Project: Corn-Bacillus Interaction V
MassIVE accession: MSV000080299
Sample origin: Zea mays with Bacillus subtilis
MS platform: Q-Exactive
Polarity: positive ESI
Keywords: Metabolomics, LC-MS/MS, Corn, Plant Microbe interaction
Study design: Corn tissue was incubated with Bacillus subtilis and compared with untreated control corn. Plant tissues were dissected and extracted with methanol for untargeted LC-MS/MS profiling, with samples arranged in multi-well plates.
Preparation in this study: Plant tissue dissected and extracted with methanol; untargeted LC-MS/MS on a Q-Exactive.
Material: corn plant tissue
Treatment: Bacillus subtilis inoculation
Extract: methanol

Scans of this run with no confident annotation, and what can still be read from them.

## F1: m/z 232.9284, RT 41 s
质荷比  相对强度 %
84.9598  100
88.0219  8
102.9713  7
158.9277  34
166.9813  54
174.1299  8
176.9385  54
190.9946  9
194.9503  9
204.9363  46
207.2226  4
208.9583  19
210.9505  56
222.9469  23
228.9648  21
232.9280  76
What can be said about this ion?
Likely inorganic or metal-containing ion. Estimated probability 0.80.

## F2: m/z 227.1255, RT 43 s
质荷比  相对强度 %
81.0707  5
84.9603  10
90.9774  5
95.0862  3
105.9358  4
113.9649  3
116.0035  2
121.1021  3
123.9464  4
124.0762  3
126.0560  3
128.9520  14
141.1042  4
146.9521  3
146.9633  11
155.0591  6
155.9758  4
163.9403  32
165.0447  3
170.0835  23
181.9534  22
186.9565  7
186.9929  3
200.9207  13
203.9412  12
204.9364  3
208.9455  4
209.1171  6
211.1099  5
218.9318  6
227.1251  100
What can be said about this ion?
Ion formula probably C10H20NaO4+. This scan alone may not settle the call. Some main peaks are unassigned, so the spectrum may be mixed.

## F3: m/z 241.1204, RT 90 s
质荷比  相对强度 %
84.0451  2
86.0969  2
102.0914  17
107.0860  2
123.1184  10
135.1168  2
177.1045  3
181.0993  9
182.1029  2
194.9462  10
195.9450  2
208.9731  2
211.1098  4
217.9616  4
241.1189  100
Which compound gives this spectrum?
Losses from the precursor: CH2O to 211.1098, C2H4O2 to 181.0993, CH2O2 + H2O to 177.1045. Fragments with one fitting formula: 135.1168 C10H15+, 107.0860 C8H11+, 86.0969 C5H12N+, 84.0451 C4H6NO+. No confident formula. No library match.

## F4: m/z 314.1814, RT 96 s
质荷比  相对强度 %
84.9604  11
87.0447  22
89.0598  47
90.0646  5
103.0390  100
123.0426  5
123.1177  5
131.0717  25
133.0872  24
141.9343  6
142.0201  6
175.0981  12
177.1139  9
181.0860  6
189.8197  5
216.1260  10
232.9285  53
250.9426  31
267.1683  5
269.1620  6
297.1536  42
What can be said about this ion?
Likely magnesium adduct ion: MgC14H28NO5+. Estimated probability 0.56.

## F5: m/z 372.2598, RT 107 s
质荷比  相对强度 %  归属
87.0446  7  C4H7O2+
89.0598  100  C4H9O2+
103.0400  23  C4H7O3+
133.0860  79  C6H13O3+
140.0696  8
175.8492  5
177.1149  23  C11H15NO+•
177.1960  5
274.1305  7
327.2012  72  C14H31O8+ (loss of C2H7N)
328.2068  10
Best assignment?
Ion formula probably C16H38NO8+. Class: Organooxygen compounds. Estimated probability 0.87.

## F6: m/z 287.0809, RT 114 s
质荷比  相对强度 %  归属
81.0704  6  C6H9+
84.9603  7
90.9768  44
97.0060  12  CH6O3P+
99.0815  4  C6H11O+
111.0214  3
135.0220  2
177.0676  100  C7H14O3P+
178.0736  11
219.0198  2
220.9349  16
222.9015  4
237.9118  8
240.8914  2
240.9135  10
287.0802  24  C9H21O6P2+ (precursor)
Identity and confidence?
Ion formula probably C9H21O6P2+. Estimated probability 0.66.
Candidates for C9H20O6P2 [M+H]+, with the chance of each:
CCC1(COP(C)(=O)OC)COP(C)(=O)OC1: 28%
COP1(=O)OC(C)(P(=O)(OC)OC)CC1(C)C: 11%
not listed: 61%

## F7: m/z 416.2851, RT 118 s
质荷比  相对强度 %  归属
89.0598  100  C4H9O2+
90.0639  5
103.0398  21  C4H7O3+
133.0860  79  C6H13O3+
140.0690  7
166.0518  6
177.1147  26  C11H15NO+•
194.0477  6
293.8654  4
371.2278  50  C16H35O9+ (loss of C2H7N)
372.2406  5
Which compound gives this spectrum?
Ion formula probably C18H42NO9+. Class: Organooxygen compounds. Estimated probability 0.84.

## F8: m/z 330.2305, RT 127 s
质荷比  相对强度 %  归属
76.0762  4
81.0707  5  C6H9+
84.0815  4  C5H10N+
84.9608  3
90.0710  3
111.9045  3
115.0401  3
116.1070  100  C6H14NO+
117.1110  2
123.1170  24  C9H15+
124.0884  11
148.0891  3
165.1157  10  C10H15NO+•
166.0980  2
207.1273  16
267.9707  3
308.9018  9
330.2279  38  C17H32NO5+ (precursor)
Which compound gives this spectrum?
Likely formula C17H31NO5 ([M+H]+, ion C17H32NO5+). This scan alone may not settle the call. Estimated probability 0.76.
